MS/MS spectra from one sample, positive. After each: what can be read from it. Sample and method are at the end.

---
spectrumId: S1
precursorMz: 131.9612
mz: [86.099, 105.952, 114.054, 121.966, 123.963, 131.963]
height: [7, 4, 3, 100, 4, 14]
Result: Reads as inorganic or metal-containing ion. This scan alone may not settle the call. It comes off at 13.0 min.

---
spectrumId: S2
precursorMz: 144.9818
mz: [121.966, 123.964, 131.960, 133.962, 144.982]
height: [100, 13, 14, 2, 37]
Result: Reads as inorganic or metal-containing ion. It comes off at 13.0 min.

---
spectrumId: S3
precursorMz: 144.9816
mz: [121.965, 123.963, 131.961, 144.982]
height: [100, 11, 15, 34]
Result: Reads as inorganic or metal-containing ion. It comes off at 13.0 min.

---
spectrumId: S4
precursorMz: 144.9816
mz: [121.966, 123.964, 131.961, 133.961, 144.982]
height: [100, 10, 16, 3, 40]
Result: Reads as inorganic or metal-containing ion. It comes off at 13.0 min.

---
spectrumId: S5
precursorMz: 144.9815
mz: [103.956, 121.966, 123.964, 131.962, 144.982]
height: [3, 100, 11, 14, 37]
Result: Reads as inorganic or metal-containing ion. It comes off at 13.0 min.

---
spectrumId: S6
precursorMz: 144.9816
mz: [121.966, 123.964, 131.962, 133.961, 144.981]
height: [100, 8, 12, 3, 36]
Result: Reads as inorganic or metal-containing ion. It comes off at 13.0 min.

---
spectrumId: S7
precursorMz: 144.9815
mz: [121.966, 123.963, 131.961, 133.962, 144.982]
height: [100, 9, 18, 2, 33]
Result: Reads as inorganic or metal-containing ion. It comes off at 13.1 min.

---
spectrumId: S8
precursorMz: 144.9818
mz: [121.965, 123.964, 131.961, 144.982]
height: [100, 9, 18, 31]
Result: Reads as inorganic or metal-containing ion. It comes off at 13.1 min.

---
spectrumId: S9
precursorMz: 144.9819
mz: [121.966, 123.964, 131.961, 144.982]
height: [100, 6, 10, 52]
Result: Reads as inorganic or metal-containing ion. It comes off at 13.1 min.

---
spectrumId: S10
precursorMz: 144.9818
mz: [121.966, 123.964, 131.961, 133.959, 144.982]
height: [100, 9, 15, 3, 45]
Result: Reads as inorganic or metal-containing ion. It comes off at 13.1 min.

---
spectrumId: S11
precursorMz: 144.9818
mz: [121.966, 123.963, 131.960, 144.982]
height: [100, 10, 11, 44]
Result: Reads as inorganic or metal-containing ion. It comes off at 13.1 min.

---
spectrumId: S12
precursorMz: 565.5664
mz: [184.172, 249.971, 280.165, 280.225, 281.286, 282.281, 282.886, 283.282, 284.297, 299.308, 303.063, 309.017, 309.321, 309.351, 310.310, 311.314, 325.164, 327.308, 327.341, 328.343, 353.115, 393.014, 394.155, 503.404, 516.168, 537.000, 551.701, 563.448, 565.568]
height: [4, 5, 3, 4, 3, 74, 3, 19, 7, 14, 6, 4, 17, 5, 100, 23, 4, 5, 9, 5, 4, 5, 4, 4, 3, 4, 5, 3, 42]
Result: Composition C36H73N2O2+; not identified further. This scan alone may not settle the call. It comes off at 13.1 min.

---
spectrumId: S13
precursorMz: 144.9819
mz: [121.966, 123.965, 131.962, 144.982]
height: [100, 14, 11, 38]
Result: Reads as inorganic or metal-containing ion. It comes off at 13.1 min.

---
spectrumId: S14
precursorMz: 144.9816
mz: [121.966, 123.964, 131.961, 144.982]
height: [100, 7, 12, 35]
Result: Reads as inorganic or metal-containing ion. It comes off at 13.1 min.

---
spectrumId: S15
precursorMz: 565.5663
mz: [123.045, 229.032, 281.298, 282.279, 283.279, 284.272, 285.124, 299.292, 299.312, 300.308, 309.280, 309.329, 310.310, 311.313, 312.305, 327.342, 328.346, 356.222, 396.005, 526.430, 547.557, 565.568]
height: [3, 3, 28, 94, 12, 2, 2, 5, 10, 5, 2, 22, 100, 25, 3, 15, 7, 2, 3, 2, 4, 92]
ann: [null, null, null, "C18H36NO+", null, null, null, "C19H39O2+", null, null, null, null, "C20H40NO+", null, null, null, null, null, null, null, "C36H71N2O+ (loss of H2O)", "C36H73N2O2+ (precursor)"]
Result: [M+H]+ of C36H72N2O2; probably N-[2-(hexadecanoylamino)ethyl]octadecanamide, CCCCCCCCCCCCCCCCCC(=O)NCCNC(=O)CCCCCCCCCCCCCCC or a near isomer. Likely class: Fatty Acyls. This scan alone may not settle the call. It comes off at 13.1 min.
Structure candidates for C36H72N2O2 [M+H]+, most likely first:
N-[2-(hexadecanoylamino)ethyl]octadecanamide, CCCCCCCCCCCCCCCCCC(=O)NCCNC(=O)CCCCCCCCCCCCCCC 0.74
none of these 0.26

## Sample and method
Organism or sample type: Citrus medica
Mass spectrometer: maXis 4G
Preparation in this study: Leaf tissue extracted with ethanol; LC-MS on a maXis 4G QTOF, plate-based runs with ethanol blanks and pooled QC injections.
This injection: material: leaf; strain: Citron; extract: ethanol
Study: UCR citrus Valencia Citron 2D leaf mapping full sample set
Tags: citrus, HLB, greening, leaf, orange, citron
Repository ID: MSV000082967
